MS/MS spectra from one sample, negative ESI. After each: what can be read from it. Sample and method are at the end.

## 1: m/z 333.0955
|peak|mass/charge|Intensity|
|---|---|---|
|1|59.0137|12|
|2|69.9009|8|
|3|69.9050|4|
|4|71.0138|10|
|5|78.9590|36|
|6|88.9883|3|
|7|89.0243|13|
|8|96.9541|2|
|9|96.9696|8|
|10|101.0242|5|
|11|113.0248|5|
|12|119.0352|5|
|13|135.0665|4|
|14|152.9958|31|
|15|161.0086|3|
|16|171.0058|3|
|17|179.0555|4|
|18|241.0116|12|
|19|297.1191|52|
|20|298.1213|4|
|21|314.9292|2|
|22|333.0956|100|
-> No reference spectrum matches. Formula: undetermined. Neutral losses: HCl to 297.1191. Fragments with one fitting formula: 135.0665 C5H11O4-, 119.0352 C4H7O4-, 113.0248 C5H5O3-, 101.0242 C4H5O3-, 89.0243 C3H5O3-, 71.0138 C3H3O2-, 59.0137 C2H3O2-. Possible markers: 89.0243 (lactate). Energy setting: 27.5.

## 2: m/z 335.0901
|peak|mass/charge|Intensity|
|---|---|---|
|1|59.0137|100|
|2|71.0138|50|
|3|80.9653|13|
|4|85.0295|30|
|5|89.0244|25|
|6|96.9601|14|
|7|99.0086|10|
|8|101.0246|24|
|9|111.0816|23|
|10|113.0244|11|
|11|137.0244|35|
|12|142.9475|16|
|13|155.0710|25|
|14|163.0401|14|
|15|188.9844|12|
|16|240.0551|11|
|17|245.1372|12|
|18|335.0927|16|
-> [M+Cl]- of C14H20O7; a weak lead is Salidroside, OCC1OC(OCCc2ccc(O)cc2)C(O)C(O)C1O or something close to it. (p = 0.60). Energy setting: 27.5.
Peak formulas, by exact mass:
- 335.0927: C14H20ClO7- (precursor)
- 163.0401: C9H7O3-
- 155.0710: C8H11O3-
- 137.0244: C7H5O3-
- 113.0244: C5H5O3-
- 111.0816: C7H11O-
- 101.0246: C4H5O3-
- 99.0086: C4H3O3-
- 89.0244: C3H5O3-
- 85.0295: C4H5O2-
- 71.0138: C3H3O2-
- 59.0137: C2H3O2-
Possible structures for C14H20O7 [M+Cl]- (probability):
- Salidroside, OCC1OC(OCCc2ccc(O)cc2)C(O)C(O)C1O (39%)
- not listed (61%)

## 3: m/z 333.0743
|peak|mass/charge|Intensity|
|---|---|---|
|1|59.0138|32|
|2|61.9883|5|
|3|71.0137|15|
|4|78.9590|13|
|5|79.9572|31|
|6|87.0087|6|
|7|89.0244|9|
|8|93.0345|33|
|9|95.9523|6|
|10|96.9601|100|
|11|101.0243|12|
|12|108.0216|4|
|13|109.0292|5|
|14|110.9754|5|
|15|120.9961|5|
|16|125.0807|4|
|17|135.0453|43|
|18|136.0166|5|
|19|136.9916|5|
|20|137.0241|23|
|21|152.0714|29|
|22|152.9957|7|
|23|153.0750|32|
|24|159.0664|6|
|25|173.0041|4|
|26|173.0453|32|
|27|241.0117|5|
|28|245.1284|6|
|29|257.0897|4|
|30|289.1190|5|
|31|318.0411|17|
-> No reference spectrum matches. Formula: undetermined. Fragments with one fitting formula: 101.0243 C4H5O3-, 93.0345 C6H5O-, 89.0244 C3H5O3-, 87.0087 C3H3O3-, 71.0137 C3H3O2-, 59.0138 C2H3O2-. Possible markers: 93.0345 (phenolate). Energy setting: 27.5.

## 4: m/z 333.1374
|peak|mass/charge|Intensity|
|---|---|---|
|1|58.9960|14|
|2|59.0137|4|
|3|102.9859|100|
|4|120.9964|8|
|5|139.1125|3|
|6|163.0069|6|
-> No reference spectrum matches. Ranked ion formulas (unconfirmed): C15H25O6S- (score 0.29, explains 79%). Energy setting: 27.5.

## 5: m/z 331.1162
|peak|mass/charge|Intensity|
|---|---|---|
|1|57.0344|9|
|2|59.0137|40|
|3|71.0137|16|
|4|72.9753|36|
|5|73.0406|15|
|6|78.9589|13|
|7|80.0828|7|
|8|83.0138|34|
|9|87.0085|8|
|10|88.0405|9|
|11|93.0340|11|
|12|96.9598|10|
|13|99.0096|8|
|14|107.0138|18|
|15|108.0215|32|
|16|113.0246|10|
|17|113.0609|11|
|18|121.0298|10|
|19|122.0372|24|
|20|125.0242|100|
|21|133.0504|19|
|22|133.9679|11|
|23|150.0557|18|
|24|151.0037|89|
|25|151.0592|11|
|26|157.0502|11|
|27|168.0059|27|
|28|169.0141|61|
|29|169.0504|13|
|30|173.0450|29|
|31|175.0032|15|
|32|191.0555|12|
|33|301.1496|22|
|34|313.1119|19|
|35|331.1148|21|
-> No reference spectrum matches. Formula: undetermined. Fragments with one fitting formula: 113.0609 C6H9O2-, 113.0246 C5H5O3-, 88.0405 C3H6NO2-, 87.0085 C3H3O3-, 83.0138 C4H3O2-, 73.0406 C2H5N2O-, 71.0137 C3H3O2-, 59.0137 C2H3O2-, 57.0344 C3H5O-. Energy setting: 27.5.

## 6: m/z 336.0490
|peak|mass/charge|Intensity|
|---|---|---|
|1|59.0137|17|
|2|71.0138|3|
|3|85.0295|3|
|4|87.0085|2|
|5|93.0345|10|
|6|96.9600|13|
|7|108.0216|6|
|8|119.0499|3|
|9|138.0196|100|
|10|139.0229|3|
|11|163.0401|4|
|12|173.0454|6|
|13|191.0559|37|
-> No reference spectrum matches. Ranked ion formulas (unconfirmed): C12H15ClNO8- (score 0.08, explains 79%). Fragments with one fitting formula: 138.0196 C6H4NO3-, 93.0345 C6H5O-, 59.0137 C2H3O2-. Energy setting: 27.5.

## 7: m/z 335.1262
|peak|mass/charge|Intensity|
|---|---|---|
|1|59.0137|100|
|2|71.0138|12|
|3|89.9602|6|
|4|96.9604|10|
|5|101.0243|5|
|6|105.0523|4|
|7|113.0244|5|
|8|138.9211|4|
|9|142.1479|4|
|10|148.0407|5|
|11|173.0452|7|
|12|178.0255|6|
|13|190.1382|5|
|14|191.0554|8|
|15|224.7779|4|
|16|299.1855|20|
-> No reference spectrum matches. Formula: undetermined. Fragments with one fitting formula: 71.0138 C3H3O2-, 59.0137 C2H3O2-. Energy setting: 27.5.

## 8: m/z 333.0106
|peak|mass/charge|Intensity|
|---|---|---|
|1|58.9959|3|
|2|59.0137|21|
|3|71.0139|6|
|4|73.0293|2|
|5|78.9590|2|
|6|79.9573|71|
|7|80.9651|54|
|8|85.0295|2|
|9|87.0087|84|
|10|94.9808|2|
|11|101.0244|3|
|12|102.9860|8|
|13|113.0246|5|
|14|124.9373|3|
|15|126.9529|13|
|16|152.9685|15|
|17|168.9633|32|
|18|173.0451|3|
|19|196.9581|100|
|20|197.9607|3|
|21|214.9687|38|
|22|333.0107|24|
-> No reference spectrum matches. Ranked ion formulas (unconfirmed): C15H10ClN2O3S- (score 0.18, explains 84%). Fragments with one fitting formula: 87.0087 C3H3O3-, 71.0139 C3H3O2-, 59.0137 C2H3O2-. Energy setting: 27.5.

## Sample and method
Study organism: Calystegia hederacea
Instrument: Q Exactive
Study: Reference metabolome of Calystegia hederacea, several tissues, redundant spectra removed
